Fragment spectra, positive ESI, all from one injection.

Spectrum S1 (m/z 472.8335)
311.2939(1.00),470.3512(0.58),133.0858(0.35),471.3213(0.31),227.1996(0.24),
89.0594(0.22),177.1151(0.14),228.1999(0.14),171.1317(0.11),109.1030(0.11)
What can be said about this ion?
By mass alone: 89.0594 C4H9O2+. Often a marker: 89.0594 (polyethylene glycol unit); isomers are possible. It comes off at 7.9 min.

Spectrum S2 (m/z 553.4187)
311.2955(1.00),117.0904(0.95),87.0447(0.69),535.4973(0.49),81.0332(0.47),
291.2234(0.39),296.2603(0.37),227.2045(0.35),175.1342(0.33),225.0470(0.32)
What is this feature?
By mass alone: 87.0447 C4H7O2+. It comes off at 8.7 min.

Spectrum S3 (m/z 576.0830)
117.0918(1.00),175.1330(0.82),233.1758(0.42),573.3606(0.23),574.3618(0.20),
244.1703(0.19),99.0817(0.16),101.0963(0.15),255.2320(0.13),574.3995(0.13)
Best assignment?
By mass alone: 117.0918 C6H13O2+, 101.0963 C6H13O+. It comes off at 9.0 min.

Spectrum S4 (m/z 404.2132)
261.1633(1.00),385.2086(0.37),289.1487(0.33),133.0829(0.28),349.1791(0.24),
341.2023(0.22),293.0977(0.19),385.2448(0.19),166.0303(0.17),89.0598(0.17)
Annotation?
By mass alone: 89.0598 C4H9O2+. Often a marker: 89.0598 (polyethylene glycol unit); isomers are possible. It comes off at 2.6 min.

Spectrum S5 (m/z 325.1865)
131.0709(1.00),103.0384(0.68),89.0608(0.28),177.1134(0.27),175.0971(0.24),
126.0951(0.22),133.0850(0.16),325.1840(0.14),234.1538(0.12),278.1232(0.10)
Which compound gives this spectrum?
Tentative composition C14H29O8+. This scan alone may not settle the call. Estimated probability 0.57. It comes off at 2.9 min.
Ranked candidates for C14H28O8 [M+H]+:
COC(=O)CCOCCOCCOCCOCCOCCO: 16%
formylmethyl hexaethylene glycol, O=CCOCCOCCOCCOCCOCCOCCO: 11%
CCOC(=O)COCCOCCOCCOCCOCCO: 9%
other: 64%
Peak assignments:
m/z 325.1840 C14H29O8+ precursor
m/z 175.0971 C8H15O4+
m/z 131.0709 C6H11O3+
m/z 103.0384 C4H7O3+

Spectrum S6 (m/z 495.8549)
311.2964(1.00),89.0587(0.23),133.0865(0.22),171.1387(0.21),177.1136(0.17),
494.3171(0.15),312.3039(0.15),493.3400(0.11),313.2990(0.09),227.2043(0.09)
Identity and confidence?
By mass alone: 171.1387 C10H19O2+, 89.0587 C4H9O2+. Often a marker: 89.0587 (polyethylene glycol unit); isomers are possible. It comes off at 7.8 min.

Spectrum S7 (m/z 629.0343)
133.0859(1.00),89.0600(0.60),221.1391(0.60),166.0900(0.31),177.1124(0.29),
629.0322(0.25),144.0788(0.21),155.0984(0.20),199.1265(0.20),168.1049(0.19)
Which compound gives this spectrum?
By mass alone: 89.0600 C4H9O2+. Often a marker: 89.0600 (polyethylene glycol unit); isomers are possible. It comes off at 4.0 min.

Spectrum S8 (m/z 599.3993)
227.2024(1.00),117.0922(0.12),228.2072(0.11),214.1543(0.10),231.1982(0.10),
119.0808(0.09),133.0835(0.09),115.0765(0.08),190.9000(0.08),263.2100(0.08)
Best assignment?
By mass alone: 119.0808 C4H11N2O2+. It comes off at 8.6 min.

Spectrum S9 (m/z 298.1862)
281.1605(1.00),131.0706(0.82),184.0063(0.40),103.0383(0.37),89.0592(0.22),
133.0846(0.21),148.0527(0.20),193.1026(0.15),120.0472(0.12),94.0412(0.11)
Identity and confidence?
By mass alone: 89.0592 C4H9O2+. Often a marker: 89.0592 (polyethylene glycol unit); isomers are possible. It comes off at 2.7 min.

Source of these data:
Organism or sample type: Homo sapiens
Acquired on: maXis impact HD
Sample: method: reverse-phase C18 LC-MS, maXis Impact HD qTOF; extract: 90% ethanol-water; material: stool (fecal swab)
Study: American Gut Phase 1 - Metabolomics
